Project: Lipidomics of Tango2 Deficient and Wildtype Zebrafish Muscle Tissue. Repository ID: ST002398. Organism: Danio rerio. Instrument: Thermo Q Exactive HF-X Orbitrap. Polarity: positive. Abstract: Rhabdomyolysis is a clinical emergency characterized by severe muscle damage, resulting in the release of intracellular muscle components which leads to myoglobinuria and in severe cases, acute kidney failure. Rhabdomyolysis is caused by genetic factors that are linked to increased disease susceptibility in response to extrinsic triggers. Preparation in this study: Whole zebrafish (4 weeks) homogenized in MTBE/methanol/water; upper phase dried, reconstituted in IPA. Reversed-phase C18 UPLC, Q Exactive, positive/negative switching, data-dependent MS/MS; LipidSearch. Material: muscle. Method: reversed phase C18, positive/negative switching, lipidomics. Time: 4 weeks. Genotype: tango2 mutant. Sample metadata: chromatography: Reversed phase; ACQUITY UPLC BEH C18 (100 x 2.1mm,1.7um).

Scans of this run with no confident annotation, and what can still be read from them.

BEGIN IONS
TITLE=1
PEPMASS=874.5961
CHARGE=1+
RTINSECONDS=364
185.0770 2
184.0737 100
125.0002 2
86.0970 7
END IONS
Probably PC 42:8;O, C50H84NO9P, as [M+H]+.
Assigned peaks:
  m/z 184.0737 C5H15NO4P+
  m/z 86.0970 C5H12N+

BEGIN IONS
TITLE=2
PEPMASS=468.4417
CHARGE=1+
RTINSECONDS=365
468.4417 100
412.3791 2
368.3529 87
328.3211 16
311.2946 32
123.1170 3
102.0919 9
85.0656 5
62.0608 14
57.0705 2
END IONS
[M+H]+ of C29H57NO3; probably CCCCCCCCCCCCCCCCCC(=O)OCCN1C(C)(C)CC(O)CC1(C)C or a near isomer. Class: Fatty Acyls.
Assigned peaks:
  m/z 468.4417 C29H58NO3+ precursor
  m/z 368.3529 C23H46NO2+
  m/z 102.0919 C5H12NO+
  m/z 85.0656 C5H9O+
  m/z 62.0608 C2H8NO+
Ranked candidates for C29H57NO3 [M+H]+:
  CCCCCCCCCCCCCCCCCC(=O)OCCN1C(C)(C)CC(O)CC1(C)C: 0.72
  other: 0.28

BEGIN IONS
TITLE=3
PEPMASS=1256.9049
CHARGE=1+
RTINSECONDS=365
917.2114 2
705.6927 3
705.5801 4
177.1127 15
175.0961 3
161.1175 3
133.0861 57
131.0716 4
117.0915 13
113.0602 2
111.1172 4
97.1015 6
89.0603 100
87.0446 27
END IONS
Likely formula C62H126O23 ([M+NH4]+, ion C62H130NO23+).
Assigned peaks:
  m/z 177.1127 C8H17O4+
  m/z 133.0861 C6H13O3+
  m/z 131.0716 C6H11O3+
  m/z 117.0915 C6H13O2+
  m/z 111.1172 C8H15+
  m/z 97.1015 C7H13+
  m/z 89.0603 C4H9O2+
  m/z 87.0446 C4H7O2+
Ranked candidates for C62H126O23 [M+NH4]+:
  CCCCCCCCCCCCCCCCCCOCCOCCOCCOCCOCCOCCOCCOCCOCCOCCOCCOCCOCCOCCOCCOCCOCCOCCOCCOCCOCCOCCO: 0.41
  other: 0.59

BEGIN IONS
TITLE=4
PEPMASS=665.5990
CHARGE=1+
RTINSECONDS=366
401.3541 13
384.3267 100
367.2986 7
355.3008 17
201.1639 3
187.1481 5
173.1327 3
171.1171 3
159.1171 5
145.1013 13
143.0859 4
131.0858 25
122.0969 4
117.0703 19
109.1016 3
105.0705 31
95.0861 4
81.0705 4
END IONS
Best ion formula, uncertain: C44H77N2O2+.
Assigned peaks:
  m/z 401.3541 C26H45N2O+
  m/z 384.3267 C26H42NO+
  m/z 355.3008 C25H39O+
  m/z 187.1481 C14H19+
  m/z 159.1171 C12H15+
  m/z 145.1013 C11H13+
  m/z 131.0858 C10H11+
  m/z 122.0969 C8H12N+
  m/z 117.0703 C9H9+
  m/z 105.0705 C8H9+
  m/z 95.0861 C7H11+
  m/z 81.0705 C6H9+
Ranked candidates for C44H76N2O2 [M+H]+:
  CCCCCCCCC=CCCCCCCCC(=O)NCc1cccc(CNC(=O)CCCCCCCC=CCCCCCCCC)c1: 0.10
  CCCCCCCCC=CCCCCCCCC(=O)NCc1ccc(CNC(=O)CCCCCCCC=CCCCCCCCC)cc1: 0.05
  other: 0.85

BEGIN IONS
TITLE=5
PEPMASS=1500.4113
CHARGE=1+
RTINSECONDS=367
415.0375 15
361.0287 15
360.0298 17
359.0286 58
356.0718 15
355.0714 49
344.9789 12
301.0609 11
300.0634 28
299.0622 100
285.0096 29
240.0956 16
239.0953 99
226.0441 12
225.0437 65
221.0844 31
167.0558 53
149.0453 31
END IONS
Likely siloxane background ion.

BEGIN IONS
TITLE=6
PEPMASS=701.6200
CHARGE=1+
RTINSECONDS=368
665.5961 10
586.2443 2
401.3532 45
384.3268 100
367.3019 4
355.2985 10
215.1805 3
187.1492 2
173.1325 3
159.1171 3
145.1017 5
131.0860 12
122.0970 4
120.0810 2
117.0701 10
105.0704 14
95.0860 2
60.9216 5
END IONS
Best ion formula, uncertain: C44H81N2O4+. Class: Fatty Acyls.
Assigned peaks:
  m/z 401.3532 C26H45N2O+
  m/z 384.3268 C26H42NO+
  m/z 145.1017 C11H13+
  m/z 131.0860 C10H11+
  m/z 117.0701 C9H9+
  m/z 105.0704 C8H9+
Ranked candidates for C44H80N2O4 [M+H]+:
  CCCCCCC(O)CCCCCCCCCCC(=O)NCc1cccc(CNC(=O)CCCCCCCCCCC(O)CCCCCC)c1: 0.43
  other: 0.57

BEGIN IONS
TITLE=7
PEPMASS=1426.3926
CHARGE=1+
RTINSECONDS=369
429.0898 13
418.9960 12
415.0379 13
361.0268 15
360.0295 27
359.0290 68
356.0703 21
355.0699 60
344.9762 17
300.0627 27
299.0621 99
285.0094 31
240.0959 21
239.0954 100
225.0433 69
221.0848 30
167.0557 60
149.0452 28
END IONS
Small ions: 149.0452 C5H9O5+. Formula: undetermined. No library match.

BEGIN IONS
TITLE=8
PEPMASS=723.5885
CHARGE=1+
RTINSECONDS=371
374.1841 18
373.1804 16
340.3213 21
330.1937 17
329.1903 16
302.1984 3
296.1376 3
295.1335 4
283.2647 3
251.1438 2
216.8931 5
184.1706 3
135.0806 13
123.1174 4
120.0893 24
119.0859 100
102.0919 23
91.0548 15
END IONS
Best ion formula, uncertain: C42H79N2O7+. A better scan would help confirm this. The spectrum may be mixed.
Assigned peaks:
  m/z 340.3213 C21H42NO2+
  m/z 330.1937 C16H28NO6+
  m/z 329.1903 C24H25O+
  m/z 295.1335 C19H19O3+
  m/z 135.0806 C9H11O+
  m/z 119.0859 C9H11+
  m/z 102.0919 C5H12NO+
  m/z 91.0548 C7H7+

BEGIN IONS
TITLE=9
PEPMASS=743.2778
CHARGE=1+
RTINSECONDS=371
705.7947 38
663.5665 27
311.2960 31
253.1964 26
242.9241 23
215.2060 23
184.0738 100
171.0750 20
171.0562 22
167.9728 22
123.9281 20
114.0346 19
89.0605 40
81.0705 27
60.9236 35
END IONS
Small ions: 89.0605 C4H9O2+, 81.0705 C6H9+. Formula: undetermined. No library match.

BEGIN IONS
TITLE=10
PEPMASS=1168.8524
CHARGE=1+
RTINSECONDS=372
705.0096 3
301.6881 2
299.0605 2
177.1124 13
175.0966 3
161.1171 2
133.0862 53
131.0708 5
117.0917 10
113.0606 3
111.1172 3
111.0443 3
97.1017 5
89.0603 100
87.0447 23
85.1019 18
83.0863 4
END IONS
[M+NH4]+ of C58H118O21; a weak lead is CCCCCCCCCCCCCCCCCCOCCOCCOCCOCCOCCOCCOCCOCCOCCOCCOCCOCCOCCOCCOCCOCCOCCOCCOCCOCCO or something close to it.
Assigned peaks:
  m/z 177.1124 C8H17O4+
  m/z 133.0862 C6H13O3+
  m/z 131.0708 C6H11O3+
  m/z 117.0917 C6H13O2+
  m/z 97.1017 C7H13+
  m/z 89.0603 C4H9O2+
  m/z 87.0447 C4H7O2+
  m/z 85.1019 C6H13+
  m/z 83.0863 C6H11+
Ranked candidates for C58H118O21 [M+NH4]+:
  CCCCCCCCCCCCCCCCCCOCCOCCOCCOCCOCCOCCOCCOCCOCCOCCOCCOCCOCCOCCOCCOCCOCCOCCOCCOCCO: 0.52
  other: 0.48

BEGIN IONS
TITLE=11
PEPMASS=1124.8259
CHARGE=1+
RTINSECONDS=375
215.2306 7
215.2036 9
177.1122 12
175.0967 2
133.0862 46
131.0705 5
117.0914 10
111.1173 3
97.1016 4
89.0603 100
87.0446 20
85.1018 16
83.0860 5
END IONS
[M+NH4]+ of C56H114O20; a weak lead is CCCCCCCCCCCCCCCCCCOCCOCCOCCOCCOCCOCCOCCOCCOCCOCCOCCOCCOCCOCCOCCOCCOCCOCCOCCO or something close to it.
Assigned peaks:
  m/z 177.1122 C8H17O4+
  m/z 133.0862 C6H13O3+
  m/z 131.0705 C6H11O3+
  m/z 117.0914 C6H13O2+
  m/z 97.1016 C7H13+
  m/z 89.0603 C4H9O2+
  m/z 87.0446 C4H7O2+
  m/z 85.1018 C6H13+
  m/z 83.0860 C6H11+
Ranked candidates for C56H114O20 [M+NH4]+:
  CCCCCCCCCCCCCCCCCCOCCOCCOCCOCCOCCOCCOCCOCCOCCOCCOCCOCCOCCOCCOCCOCCOCCOCCOCCO: 0.41
  other: 0.59

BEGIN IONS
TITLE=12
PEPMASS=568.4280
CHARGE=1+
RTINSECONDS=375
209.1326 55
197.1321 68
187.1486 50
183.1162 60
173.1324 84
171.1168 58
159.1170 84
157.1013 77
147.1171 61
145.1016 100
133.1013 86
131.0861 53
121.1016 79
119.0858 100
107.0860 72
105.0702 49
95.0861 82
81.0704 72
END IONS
Small ions: 159.1170 C12H15+, 157.1013 C12H13+, 147.1171 C11H15+, 145.1016 C11H13+, 133.1013 C10H13+, 131.0861 C10H11+, 121.1016 C9H13+, 119.0858 C9H11+, 107.0860 C8H11+, 105.0702 C8H9+, 95.0861 C7H11+, 81.0704 C6H9+. Formula: undetermined. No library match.

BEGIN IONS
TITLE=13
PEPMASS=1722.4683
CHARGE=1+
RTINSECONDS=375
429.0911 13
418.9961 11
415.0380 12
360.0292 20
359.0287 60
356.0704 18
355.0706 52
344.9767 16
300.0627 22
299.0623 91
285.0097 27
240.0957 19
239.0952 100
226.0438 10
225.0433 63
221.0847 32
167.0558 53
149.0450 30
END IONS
Likely siloxane background ion.

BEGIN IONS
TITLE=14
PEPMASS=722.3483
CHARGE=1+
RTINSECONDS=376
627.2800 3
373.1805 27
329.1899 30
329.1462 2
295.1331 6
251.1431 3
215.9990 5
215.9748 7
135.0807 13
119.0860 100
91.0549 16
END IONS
Tentatively CC(C)(c1ccccc1)c1ccc(OC(=O)Oc2ccc(C(C)(C)c3ccc(OC(=O)Oc4ccc(C(C)(C)c5ccccc5)cc4)cc3)cc2)cc1 (C47H44O6, [M+NH4]+).
Assigned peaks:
  m/z 373.1805 C25H25O3+
  m/z 295.1331 C19H19O3+
  m/z 135.0807 C9H11O+
  m/z 119.0860 C9H11+
  m/z 91.0549 C7H7+
Ranked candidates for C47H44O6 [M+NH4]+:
  CC(C)(c1ccccc1)c1ccc(OC(=O)Oc2ccc(C(C)(C)c3ccc(OC(=O)Oc4ccc(C(C)(C)c5ccccc5)cc4)cc3)cc2)cc1: 0.56
  other: 0.44

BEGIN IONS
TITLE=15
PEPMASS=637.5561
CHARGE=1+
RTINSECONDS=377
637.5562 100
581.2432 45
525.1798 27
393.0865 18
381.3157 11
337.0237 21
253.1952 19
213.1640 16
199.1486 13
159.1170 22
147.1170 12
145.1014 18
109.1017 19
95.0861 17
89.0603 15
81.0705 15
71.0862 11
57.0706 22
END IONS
Best ion formula, uncertain: C43H73O3+. Another ion of the same compound would help confirm this.
Assigned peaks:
  m/z 637.5562 C43H73O3+ precursor
  m/z 381.3157 C27H41O+
  m/z 253.1952 C19H25+
  m/z 213.1640 C16H21+
  m/z 199.1486 C15H19+
  m/z 159.1170 C12H15+
  m/z 147.1170 C11H15+
  m/z 145.1014 C11H13+
  m/z 109.1017 C8H13+
  m/z 95.0861 C7H11+
  m/z 81.0705 C6H9+
  m/z 71.0862 C5H11+
  m/z 57.0706 C4H9+

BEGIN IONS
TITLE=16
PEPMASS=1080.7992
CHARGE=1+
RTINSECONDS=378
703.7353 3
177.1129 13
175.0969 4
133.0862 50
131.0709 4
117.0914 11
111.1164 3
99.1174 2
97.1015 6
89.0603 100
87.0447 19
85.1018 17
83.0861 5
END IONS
Likely formula C54H110O19 ([M+NH4]+, ion C54H114NO19+). Class: Organooxygen compounds.
Assigned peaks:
  m/z 177.1129 C8H17O4+
  m/z 133.0862 C6H13O3+
  m/z 117.0914 C6H13O2+
  m/z 97.1015 C7H13+
  m/z 89.0603 C4H9O2+
  m/z 87.0447 C4H7O2+
  m/z 85.1018 C6H13+
  m/z 83.0861 C6H11+
Ranked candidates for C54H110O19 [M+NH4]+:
  CCCCCCCCCCCCCCCCCCOCCOCCOCCOCCOCCOCCOCCOCCOCCOCCOCCOCCOCCOCCOCCOCCOCCOCCO: 0.48
  other: 0.52

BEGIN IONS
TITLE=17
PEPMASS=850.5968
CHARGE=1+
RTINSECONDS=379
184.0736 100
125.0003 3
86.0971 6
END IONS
Likely formula C48H84NO9P ([M+H]+, ion C48H85NO9P+).
Assigned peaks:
  m/z 184.0736 C5H15NO4P+
  m/z 86.0971 C5H12N+

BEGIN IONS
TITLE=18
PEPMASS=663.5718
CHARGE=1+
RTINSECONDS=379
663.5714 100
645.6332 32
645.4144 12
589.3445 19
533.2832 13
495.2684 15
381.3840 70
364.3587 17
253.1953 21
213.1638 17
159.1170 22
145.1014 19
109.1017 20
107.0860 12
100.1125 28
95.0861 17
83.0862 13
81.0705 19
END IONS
Small ions: 159.1170 C12H15+, 145.1014 C11H13+, 109.1017 C8H13+, 107.0860 C8H11+, 100.1125 C6H14N+, 95.0861 C7H11+, 83.0862 C6H11+, 81.0705 C6H9+. Formula: undetermined. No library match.

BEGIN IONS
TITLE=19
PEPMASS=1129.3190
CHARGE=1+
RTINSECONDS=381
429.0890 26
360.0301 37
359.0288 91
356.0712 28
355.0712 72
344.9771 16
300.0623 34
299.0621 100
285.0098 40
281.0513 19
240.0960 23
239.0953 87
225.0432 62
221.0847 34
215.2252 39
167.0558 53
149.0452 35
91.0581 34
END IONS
Small ions: 149.0452 C5H9O5+. Formula: undetermined. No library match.

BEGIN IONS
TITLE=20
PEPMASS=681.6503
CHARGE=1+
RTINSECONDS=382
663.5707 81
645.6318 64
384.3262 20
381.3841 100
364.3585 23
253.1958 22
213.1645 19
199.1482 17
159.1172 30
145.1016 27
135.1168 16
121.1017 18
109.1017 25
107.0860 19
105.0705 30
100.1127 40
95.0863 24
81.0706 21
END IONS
Likely formula C42H84N2O4 ([M+H]+, ion C42H85N2O4+). A better scan would help confirm this. The spectrum may be mixed.
Assigned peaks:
  m/z 645.6318 C42H81N2O2+
  m/z 364.3585 C24H46NO+
  m/z 253.1958 C19H25+
  m/z 213.1645 C16H21+
  m/z 199.1482 C15H19+
  m/z 159.1172 C12H15+
  m/z 145.1016 C11H13+
  m/z 135.1168 C10H15+
  m/z 121.1017 C9H13+
  m/z 109.1017 C8H13+
  m/z 107.0860 C8H11+
  m/z 105.0705 C8H9+
  m/z 100.1127 C6H14N+
  m/z 95.0863 C7H11+
  m/z 81.0706 C6H9+
Ranked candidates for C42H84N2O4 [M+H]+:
  CCCCCCC(O)CCCCCCCCCCC(=O)NCCCCCCNC(=O)CCCCCCCCCCC(O)CCCCCC: 0.15
  other: 0.85

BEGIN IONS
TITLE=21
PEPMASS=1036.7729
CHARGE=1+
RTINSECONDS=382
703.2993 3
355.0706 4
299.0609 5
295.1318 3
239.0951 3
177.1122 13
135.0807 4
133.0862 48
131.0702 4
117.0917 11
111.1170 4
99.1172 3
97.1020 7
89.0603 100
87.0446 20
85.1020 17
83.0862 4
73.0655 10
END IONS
Likely formula C52H106O18 ([M+NH4]+, ion C52H110NO18+).
Assigned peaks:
  m/z 177.1122 C8H17O4+
  m/z 133.0862 C6H13O3+
  m/z 117.0917 C6H13O2+
  m/z 97.1020 C7H13+
  m/z 89.0603 C4H9O2+
  m/z 87.0446 C4H7O2+
  m/z 85.1020 C6H13+
  m/z 73.0655 C4H9O+
Ranked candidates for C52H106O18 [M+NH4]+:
  CCCCCCCCCCCCCCCCCCOCCOCCOCCOCCOCCOCCOCCOCCOCCOCCOCCOCCOCCOCCOCCOCCOCCO: 0.48
  other: 0.52

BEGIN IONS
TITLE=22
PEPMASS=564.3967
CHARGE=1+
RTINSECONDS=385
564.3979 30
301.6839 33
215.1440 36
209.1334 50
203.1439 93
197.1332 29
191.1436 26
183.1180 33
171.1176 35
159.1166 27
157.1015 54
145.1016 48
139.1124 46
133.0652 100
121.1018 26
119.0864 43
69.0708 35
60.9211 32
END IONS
Small ions: 171.1176 C13H15+, 157.1015 C12H13+, 145.1016 C11H13+, 139.1124 C9H15O+, 121.1018 C9H13+, 119.0864 C9H11+. Formula: undetermined. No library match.

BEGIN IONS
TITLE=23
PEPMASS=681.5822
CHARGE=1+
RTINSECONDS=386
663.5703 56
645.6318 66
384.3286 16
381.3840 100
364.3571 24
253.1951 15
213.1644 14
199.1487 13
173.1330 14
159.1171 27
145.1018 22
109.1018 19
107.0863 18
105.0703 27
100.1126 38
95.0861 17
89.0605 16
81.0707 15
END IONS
Best ion formula, uncertain: C45H77O4+. Another ion of the same compound would help confirm this.

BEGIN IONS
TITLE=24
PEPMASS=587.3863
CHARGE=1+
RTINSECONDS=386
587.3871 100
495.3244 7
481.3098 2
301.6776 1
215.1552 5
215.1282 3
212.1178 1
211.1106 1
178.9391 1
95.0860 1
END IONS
Tentatively Canthaxanthin (Euglenanone), CC(C=CC=C(C)C=CC1=C(C)C(=O)CCC1(C)C)=CC=CC=C(C)C=CC=C(C)C=CC1=C(C)C(=O)CCC1(C)C (C40H52O2, [M+Na]+). Class: Prenol lipids. Another ion of the same compound would help confirm this.
Assigned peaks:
  m/z 587.3871 C40H52NaO2+ precursor
  m/z 495.3244 C33H44NaO2+
  m/z 481.3098 C32H42NaO2+
  m/z 212.1178 C13H17NaO+•
  m/z 211.1106 C13H16NaO+
  m/z 95.0860 C7H11+

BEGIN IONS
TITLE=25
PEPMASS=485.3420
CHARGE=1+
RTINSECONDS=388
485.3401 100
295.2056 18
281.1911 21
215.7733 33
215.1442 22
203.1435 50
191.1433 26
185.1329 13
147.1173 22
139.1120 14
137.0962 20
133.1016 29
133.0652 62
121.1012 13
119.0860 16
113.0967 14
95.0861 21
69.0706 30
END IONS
Small ions: 147.1173 C11H15+, 139.1120 C9H15O+, 137.0962 C9H13O+, 133.1016 C10H13+, 121.1012 C9H13+, 119.0860 C9H11+, 113.0967 C7H13O+, 95.0861 C7H11+, 69.0706 C5H9+. Formula: undetermined. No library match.
